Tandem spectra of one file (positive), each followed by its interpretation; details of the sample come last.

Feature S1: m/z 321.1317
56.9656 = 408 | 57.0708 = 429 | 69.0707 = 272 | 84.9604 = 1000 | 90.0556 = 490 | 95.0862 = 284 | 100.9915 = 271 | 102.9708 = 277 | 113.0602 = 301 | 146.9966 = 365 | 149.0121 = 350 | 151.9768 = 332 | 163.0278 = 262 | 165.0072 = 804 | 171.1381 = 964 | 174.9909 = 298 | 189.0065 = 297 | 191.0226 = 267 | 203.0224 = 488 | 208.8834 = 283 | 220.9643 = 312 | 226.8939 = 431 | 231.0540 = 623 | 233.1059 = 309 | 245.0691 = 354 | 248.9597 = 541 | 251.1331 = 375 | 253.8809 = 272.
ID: Fragments with one fitting formula: 113.0602 C6H9O2+, 95.0862 C7H11+, 90.0556 C3H8NO2+, 69.0707 C5H9+. RT 1176 s.

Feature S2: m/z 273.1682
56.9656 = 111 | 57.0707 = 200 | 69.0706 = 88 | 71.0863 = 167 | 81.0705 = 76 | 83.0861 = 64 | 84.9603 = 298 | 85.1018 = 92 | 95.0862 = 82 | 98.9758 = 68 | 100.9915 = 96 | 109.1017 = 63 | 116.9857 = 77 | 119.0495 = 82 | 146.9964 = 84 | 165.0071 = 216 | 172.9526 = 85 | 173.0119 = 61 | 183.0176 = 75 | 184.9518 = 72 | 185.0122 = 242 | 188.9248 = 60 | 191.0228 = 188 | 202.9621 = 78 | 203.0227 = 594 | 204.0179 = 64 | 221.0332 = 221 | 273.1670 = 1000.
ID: Fragments with one fitting formula: 109.1017 C8H13+, 95.0862 C7H11+, 85.1018 C6H13+, 83.0861 C6H11+, 81.0705 C6H9+, 71.0863 C5H11+, 69.0706 C5H9+. RT 1176 s.

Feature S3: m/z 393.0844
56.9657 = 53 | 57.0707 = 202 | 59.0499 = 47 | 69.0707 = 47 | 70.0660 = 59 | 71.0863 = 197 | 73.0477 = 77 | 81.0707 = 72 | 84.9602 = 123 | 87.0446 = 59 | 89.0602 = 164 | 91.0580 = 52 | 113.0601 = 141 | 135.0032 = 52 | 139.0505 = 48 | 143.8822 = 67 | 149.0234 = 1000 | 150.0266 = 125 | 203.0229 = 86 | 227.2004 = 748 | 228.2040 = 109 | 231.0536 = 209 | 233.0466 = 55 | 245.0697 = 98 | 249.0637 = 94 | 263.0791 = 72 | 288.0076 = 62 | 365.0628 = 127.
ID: Fragments with one fitting formula: 113.0601 C6H9O2+, 89.0602 C4H9O2+, 87.0446 C4H7O2+, 81.0707 C6H9+, 71.0863 C5H11+, 70.0660 C4H8N+. RT 1176 s.

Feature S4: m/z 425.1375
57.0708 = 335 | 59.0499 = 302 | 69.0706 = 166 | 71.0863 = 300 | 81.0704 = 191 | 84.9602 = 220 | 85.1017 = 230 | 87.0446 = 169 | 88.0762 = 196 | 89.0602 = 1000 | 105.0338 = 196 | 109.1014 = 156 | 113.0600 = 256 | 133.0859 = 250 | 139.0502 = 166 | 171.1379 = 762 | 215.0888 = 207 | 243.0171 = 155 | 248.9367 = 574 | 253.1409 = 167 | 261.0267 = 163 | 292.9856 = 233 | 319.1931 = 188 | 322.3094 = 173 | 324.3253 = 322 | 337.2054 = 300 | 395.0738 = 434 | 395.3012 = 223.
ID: Fragments with one fitting formula: 139.0502 C6H7N2O2+, 113.0600 C6H9O2+, 109.1014 C8H13+, 89.0602 C4H9O2+, 88.0762 C4H10NO+, 87.0446 C4H7O2+, 85.1017 C6H13+, 81.0704 C6H9+, 71.0863 C5H11+, 69.0706 C5H9+, 59.0499 C3H7O+. RT 1177 s.

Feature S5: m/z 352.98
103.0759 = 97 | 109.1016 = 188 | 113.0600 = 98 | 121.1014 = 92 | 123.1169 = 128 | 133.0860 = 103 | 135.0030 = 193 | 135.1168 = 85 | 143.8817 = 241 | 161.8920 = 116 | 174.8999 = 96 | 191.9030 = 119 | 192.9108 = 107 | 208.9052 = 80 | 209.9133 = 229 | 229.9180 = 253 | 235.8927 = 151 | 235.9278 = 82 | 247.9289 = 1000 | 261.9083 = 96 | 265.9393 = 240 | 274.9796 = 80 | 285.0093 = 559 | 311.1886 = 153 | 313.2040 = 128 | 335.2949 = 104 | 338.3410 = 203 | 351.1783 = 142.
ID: Fragments with one fitting formula: 135.1168 C10H15+, 123.1169 C9H15+, 121.1014 C9H13+, 113.0600 C6H9O2+, 109.1016 C8H13+, 103.0759 C5H11O2+. RT 1177 s.

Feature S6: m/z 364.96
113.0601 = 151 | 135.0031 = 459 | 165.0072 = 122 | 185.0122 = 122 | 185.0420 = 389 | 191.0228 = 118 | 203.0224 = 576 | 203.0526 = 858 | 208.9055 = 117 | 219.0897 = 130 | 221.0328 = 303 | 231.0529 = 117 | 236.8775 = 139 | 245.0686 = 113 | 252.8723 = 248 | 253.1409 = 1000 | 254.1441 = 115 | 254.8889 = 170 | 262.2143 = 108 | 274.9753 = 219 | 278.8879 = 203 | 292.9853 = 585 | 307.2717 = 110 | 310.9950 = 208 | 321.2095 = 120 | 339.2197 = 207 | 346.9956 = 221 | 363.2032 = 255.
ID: Fragments with one fitting formula: 113.0601 C6H9O2+. RT 1178 s.

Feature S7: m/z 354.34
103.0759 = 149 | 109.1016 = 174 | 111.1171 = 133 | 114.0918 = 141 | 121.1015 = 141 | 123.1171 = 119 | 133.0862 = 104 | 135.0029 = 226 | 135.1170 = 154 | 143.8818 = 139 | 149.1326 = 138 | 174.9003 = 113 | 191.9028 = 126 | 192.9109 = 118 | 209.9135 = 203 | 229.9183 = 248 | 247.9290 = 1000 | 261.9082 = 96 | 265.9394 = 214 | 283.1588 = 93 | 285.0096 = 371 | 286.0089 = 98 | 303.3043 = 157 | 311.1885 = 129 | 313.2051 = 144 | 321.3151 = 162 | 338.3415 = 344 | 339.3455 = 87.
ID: Fragments with one fitting formula: 149.1326 C11H17+, 135.1170 C10H15+, 133.0862 C6H13O3+, 123.1171 C9H15+, 121.1015 C9H13+, 114.0918 C6H12NO+, 111.1171 C8H15+, 109.1016 C8H13+, 103.0759 C5H11O2+. RT 1178 s.

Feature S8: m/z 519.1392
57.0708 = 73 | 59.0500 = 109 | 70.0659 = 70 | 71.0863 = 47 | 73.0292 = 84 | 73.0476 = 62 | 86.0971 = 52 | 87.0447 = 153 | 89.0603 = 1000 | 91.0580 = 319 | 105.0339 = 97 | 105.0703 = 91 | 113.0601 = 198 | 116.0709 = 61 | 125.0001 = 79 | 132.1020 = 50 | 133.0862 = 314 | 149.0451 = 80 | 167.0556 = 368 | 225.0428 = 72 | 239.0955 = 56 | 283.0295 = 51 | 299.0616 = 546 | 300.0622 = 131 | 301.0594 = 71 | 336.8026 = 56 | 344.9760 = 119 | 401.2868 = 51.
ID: Likely metal adduct ion. RT 1178 s.

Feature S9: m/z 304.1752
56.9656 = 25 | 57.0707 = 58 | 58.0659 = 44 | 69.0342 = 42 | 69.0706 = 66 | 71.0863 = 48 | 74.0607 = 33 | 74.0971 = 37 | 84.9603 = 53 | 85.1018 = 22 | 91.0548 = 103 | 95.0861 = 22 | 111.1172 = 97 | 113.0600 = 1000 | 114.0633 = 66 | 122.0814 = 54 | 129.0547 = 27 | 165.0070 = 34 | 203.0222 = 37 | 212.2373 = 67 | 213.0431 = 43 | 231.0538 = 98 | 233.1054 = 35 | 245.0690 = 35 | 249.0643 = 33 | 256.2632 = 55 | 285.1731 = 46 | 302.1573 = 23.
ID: Fragments with one fitting formula: 122.0814 C4H12NO3+, 113.0600 C6H9O2+, 111.1172 C8H15+, 91.0548 C7H7+, 69.0706 C5H9+, 57.0707 C4H9+. RT 1178 s.

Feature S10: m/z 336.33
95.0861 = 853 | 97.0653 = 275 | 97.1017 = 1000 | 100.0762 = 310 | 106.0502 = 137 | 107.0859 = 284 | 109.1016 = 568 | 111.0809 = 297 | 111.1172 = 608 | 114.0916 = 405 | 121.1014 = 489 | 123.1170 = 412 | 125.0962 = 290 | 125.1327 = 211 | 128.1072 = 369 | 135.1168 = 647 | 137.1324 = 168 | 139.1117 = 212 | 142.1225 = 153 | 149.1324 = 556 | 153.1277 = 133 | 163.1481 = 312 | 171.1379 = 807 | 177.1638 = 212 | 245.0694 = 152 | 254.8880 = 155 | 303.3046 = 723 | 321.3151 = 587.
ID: Fragments with one fitting formula: 135.1168 C10H15+, 128.1072 C7H14NO+, 125.1327 C9H17+, 125.0962 C8H13O+, 123.1170 C9H15+, 121.1014 C9H13+, 114.0916 C6H12NO+, 111.1172 C8H15+, 111.0809 C7H11O+, 109.1016 C8H13+, 107.0859 C8H11+, 106.0502 C3H8NO3+, 100.0762 C5H10NO+, 97.1017 C7H13+, 97.0653 C6H9O+, 95.0861 C7H11+. RT 1178 s.

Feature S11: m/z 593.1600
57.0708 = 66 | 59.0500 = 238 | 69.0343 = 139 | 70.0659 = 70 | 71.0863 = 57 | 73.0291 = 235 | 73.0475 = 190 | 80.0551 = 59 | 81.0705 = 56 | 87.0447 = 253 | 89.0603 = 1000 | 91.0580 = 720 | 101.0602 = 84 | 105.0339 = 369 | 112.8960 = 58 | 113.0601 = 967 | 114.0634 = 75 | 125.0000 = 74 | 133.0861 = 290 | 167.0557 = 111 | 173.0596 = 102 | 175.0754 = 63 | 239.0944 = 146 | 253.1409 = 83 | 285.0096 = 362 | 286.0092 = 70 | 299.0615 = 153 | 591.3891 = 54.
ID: Fragments with one fitting formula: 113.0601 C6H9O2+, 101.0602 C5H9O2+, 89.0603 C4H9O2+, 87.0447 C4H7O2+, 81.0705 C6H9+, 73.0291 C3H5O2+, 71.0863 C5H11+, 70.0659 C4H8N+, 69.0343 C4H5O+, 59.0500 C3H7O+. RT 1178 s.

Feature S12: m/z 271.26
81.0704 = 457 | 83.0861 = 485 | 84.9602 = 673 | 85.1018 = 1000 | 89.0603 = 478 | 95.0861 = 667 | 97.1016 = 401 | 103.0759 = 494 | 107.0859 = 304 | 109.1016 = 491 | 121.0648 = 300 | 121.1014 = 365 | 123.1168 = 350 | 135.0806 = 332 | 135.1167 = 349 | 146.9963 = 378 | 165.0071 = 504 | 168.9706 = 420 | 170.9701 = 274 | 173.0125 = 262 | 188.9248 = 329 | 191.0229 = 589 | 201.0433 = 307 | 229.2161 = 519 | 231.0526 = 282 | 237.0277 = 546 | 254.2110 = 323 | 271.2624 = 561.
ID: Not annotated. RT 1179 s.

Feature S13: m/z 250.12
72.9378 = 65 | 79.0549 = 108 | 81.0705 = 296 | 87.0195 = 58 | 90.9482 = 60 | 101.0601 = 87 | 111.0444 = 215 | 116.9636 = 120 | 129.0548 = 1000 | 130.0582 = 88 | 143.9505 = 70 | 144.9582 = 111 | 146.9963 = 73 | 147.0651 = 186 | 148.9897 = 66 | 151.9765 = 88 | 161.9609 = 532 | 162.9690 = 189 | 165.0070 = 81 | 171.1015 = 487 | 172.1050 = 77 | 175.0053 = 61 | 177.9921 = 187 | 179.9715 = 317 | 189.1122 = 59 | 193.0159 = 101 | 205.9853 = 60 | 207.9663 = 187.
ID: Fragments with one fitting formula: 129.0548 C6H9O3+, 111.0444 C6H7O2+, 101.0601 C5H9O2+, 81.0705 C6H9+, 79.0549 C6H7+. RT 1179 s.

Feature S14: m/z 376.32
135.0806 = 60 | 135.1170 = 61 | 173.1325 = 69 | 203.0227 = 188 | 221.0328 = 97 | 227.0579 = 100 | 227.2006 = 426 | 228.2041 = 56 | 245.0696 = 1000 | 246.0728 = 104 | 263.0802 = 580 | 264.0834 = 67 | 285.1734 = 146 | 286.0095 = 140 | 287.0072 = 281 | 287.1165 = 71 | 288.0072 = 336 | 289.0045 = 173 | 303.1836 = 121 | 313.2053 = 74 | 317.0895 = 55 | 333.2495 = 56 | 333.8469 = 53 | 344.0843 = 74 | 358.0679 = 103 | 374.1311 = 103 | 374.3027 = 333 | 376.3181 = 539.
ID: Fragments with one fitting formula: 135.1170 C10H15+, 135.0806 C9H11O+. RT 1180 s.

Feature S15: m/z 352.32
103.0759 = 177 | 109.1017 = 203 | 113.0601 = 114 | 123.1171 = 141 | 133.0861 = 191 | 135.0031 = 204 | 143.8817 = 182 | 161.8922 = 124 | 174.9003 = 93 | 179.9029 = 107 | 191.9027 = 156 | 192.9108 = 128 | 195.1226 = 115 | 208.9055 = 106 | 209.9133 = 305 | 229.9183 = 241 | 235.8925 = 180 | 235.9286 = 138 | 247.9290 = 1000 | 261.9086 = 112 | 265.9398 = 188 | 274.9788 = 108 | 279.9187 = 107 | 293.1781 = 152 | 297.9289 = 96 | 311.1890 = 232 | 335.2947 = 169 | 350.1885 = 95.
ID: Fragments with one fitting formula: 133.0861 C6H13O3+, 123.1171 C9H15+, 113.0601 C6H9O2+, 109.1017 C8H13+, 103.0759 C5H11O2+. RT 1180 s.

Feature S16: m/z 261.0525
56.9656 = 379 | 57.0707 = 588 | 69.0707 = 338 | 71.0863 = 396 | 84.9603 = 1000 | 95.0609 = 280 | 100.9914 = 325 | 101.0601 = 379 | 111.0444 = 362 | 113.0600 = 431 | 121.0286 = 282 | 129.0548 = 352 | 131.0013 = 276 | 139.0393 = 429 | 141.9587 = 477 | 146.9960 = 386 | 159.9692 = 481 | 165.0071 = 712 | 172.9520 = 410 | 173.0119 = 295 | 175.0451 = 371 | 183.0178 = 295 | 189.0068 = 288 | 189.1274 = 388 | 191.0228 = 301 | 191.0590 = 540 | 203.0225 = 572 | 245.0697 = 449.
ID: Reads as calcium adduct ion (CaC5H18N2O5Cl+). RT 1181 s.

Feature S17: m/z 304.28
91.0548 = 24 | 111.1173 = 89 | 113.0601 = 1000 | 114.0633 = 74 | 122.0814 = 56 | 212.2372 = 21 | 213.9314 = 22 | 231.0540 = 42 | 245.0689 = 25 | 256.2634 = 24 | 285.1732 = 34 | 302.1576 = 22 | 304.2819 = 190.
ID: Unassigned. RT 1181 s.

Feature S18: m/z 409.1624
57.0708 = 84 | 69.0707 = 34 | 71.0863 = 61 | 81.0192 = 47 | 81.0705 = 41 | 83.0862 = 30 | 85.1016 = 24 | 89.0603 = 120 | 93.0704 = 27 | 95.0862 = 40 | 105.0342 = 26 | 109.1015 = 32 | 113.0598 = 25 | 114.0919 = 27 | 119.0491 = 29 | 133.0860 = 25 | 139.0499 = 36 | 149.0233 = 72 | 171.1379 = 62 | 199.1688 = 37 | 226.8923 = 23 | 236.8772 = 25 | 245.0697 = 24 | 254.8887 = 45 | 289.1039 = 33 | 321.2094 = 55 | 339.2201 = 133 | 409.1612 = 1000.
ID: Fragments with one fitting formula: 114.0919 C6H12NO+, 113.0598 C6H9O2+, 109.1015 C8H13+, 95.0862 C7H11+, 93.0704 C7H9+, 89.0603 C4H9O2+, 85.1016 C6H13+, 83.0862 C6H11+, 81.0705 C6H9+, 71.0863 C5H11+, 69.0707 C5H9+. RT 1182 s.

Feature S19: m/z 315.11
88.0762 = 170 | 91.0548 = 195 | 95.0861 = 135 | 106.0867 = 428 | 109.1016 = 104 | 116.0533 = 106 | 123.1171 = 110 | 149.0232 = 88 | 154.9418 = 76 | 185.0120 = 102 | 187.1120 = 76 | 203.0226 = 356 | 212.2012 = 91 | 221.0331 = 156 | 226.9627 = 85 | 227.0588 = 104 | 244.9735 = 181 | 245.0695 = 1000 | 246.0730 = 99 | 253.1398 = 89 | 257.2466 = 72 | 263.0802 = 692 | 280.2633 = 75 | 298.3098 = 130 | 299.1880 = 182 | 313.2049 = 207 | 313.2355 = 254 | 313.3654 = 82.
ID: Fragments with one fitting formula: 123.1171 C9H15+, 109.1016 C8H13+, 106.0867 C4H12NO2+, 95.0861 C7H11+, 91.0548 C7H7+, 88.0762 C4H10NO+. RT 1182 s.

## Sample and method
Species: Theonella swinhoei
Instrument: Q Exactive
Preparation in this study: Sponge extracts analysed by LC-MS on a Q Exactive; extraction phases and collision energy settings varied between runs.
Data set: Theonella swinhoei (white chemotype)
